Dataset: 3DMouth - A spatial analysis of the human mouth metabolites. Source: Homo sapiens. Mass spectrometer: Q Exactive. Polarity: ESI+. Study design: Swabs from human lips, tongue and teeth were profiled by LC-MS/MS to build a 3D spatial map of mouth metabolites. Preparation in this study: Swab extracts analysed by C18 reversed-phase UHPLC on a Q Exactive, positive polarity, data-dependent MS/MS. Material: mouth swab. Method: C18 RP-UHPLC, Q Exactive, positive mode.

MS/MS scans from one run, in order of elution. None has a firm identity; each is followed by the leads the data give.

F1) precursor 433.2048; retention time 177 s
(83.050, 63) C5H7O+
(101.060, 22)
(111.044, 153) C6H7O2+
(113.060, 24)
(127.075, 45) C7H11O2+
(129.055, 45) C6H9O3+
(155.070, 999)
(156.073, 104)
(173.081, 217) C8H13O4+
(217.107, 156) C10H17O5+
(261.133, 20)
(345.154, 22)
(389.180, 80) C18H29O9+ (C2H4O lost)
(390.184, 21)
(433.200, 287)
-> [M+H]+ of C20H32O10; best candidate, uncertain: 1,4,7,14,17,20-hexaoxacyclohexacosane-8,13,21,26-tetrone, O=C1CCCCC(=O)OCCOCCOC(=O)CCCCC(=O)OCCOCCO1. Class: Carboxylic acids and derivatives.
Structure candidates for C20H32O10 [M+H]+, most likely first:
0.67 1,4,7,14,17,20-hexaoxacyclohexacosane-8,13,21,26-tetrone, O=C1CCCCC(=O)OCCOCCOC(=O)CCCCC(=O)OCCOCCO1
0.33 other

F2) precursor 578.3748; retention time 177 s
(87.045, 104) C4H7O2+
(89.060, 982) C4H9O2+
(90.064, 36)
(103.076, 999) C5H11O2+ (piece *CCOCCOC)
(104.080, 41)
(117.092, 36)
(131.072, 50) C6H11O3+
(133.086, 672)
(134.091, 58)
(147.101, 363) C7H15O3+ (piece *CCOCCOCCOC)
(148.107, 39)
(177.112, 176) C8H17O4+
(221.140, 32)
(283.178, 27)
(447.349, 25)
(519.295, 20)
(561.359, 54)
-> Likely COCCOCCOCCOCCOCCOCCOCCOCCOCCOCCOCCOCCO (C25H52O13, [M+NH4]+). Class: Organooxygen compounds.
Structure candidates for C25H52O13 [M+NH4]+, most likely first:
0.70 COCCOCCOCCOCCOCCOCCOCCOCCOCCOCCOCCOCCO
0.30 other

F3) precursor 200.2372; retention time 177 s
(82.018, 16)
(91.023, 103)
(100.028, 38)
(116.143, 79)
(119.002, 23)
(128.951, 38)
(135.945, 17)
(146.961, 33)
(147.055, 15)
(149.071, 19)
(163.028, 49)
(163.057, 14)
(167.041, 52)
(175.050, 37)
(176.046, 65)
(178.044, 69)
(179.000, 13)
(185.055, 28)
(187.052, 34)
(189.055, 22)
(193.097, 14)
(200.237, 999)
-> Best ion formula, uncertain: C13H30N+.

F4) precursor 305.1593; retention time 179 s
(83.050, 96) C5H7O+
(89.060, 63) C4H9O2+
(101.060, 38)
(111.044, 200) C6H7O2+
(113.060, 31)
(127.075, 68) C7H11O2+
(129.055, 46) C6H9O3+
(155.070, 999)
(156.073, 103)
(173.081, 451) C8H13O4+
(174.084, 48)
(217.107, 191) C10H17O5+ (C4H8O2 lost)
(218.110, 28)
(261.133, 60) C12H21O6+ (C2H4O lost)
(305.159, 152) C14H25O7+ precursor
-> Ion C14H25O7+, likely [M+H]+ of C14H24O7; structure open.
Structure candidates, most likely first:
0.37 1,4,7,10,13-pentaoxacyclononadecane-14,19-dione, O=C1CCCCC(=O)OCCOCCOCCOCCO1 as [M+H]+
0.08 bis[2-(2-hydroxyethoxy)ethyl] hexanedioate, O=C(CCCCC(=O)OCCOCCO)OCCOCCO as [M+H-H2O]+
0.55 other

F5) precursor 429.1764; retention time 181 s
(89.060, 305)
(103.076, 523) C5H11O2+
(107.070, 192) C4H11O3+
(117.091, 142) C6H13O2+
(123.092, 131) C7H11N2+
(133.086, 119)
(147.101, 182) C7H15O3+
(149.071, 999) C8H9N2O+
(150.075, 99)
(167.081, 87) C8H11N2O2+
(175.050, 71) C9H7N2O2+
(193.097, 280) C10H13N2O2+
(219.076, 562) C11H11N2O3+
(220.080, 65)
(237.087, 53) C11H13N2O4+
(255.134, 60) C12H19N2O4+
(281.112, 60) C13H17N2O5+
(323.113, 278) C17H15N4O3+
(324.116, 62)
(341.124, 66) C17H17N4O4+ (C4H8O2 lost)
(367.139, 68) C19H19N4O4+ (C2H6O2 lost)
(429.173, 80) C21H25N4O6+ precursor
-> Best ion formula, uncertain: C21H25N4O6+.
Structure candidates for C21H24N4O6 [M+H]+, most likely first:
0.14 Cc1ccc(NC(=O)Nc2ccc(C)c(NC(=O)OCCOCCO)c2)cc1N=C=O (in silico)
0.86 other

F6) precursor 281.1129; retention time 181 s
(89.060, 261) C4H9O2+
(107.071, 296) C4H11O3+
(121.076, 36)
(147.055, 104) C8H7N2O+
(149.071, 54) C8H9N2O+
(175.050, 166) C9H7N2O2+
(176.053, 20)
(193.061, 53) C9H9N2O3+ (C4H8O2 lost)
(193.097, 284) C10H13N2O2+ (C3H4O3 lost)
(194.100, 38)
(219.076, 999) C11H11N2O3+ (C2H6O2 lost)
(220.079, 147)
(237.087, 384) C11H13N2O4+ (C2H4O lost)
(238.090, 58)
(281.113, 24) C13H17N2O5+ precursor
-> Best ion formula, uncertain: C13H17N2O5+. Class: Benzene and substituted derivatives. A better scan would help confirm this.
Structure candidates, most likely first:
0.27 Cc1ccc(NC(=O)OCCO)cc1NC(=O)OCCO as [M+H-H2O]+
0.03 C=COC(=O)Nc1cc(NC(=O)OCCO)ccc1C as [M+H]+ (in silico)
0.70 other

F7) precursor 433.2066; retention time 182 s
(83.050, 72) C5H7O+
(101.060, 21)
(111.044, 139) C6H7O2+
(113.060, 20)
(127.075, 50) C7H11O2+
(129.055, 43) C6H9O3+
(155.070, 999)
(156.073, 102)
(173.081, 207) C8H13O4+
(174.084, 23)
(199.097, 22)
(217.107, 154) C10H17O5+
(261.133, 21)
(345.154, 21)
(389.180, 81) C18H29O9+ (C2H4O lost)
(433.206, 313) C20H33O10+ precursor
-> [M+H]+ of C20H32O10; best candidate, uncertain: 1,4,7,14,17,20-hexaoxacyclohexacosane-8,13,21,26-tetrone, O=C1CCCCC(=O)OCCOCCOC(=O)CCCCC(=O)OCCOCCO1. Class: Carboxylic acids and derivatives.
Structure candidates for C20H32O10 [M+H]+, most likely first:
0.67 1,4,7,14,17,20-hexaoxacyclohexacosane-8,13,21,26-tetrone, O=C1CCCCC(=O)OCCOCCOC(=O)CCCCC(=O)OCCOCCO1
0.33 other

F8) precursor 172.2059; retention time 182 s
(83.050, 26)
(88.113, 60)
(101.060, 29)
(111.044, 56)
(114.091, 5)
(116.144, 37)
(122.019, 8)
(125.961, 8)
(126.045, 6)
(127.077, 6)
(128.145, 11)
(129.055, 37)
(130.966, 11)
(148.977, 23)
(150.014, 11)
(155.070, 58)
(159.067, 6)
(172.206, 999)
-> Best ion formula, uncertain: C11H26N+. The call may need more than this one scan.
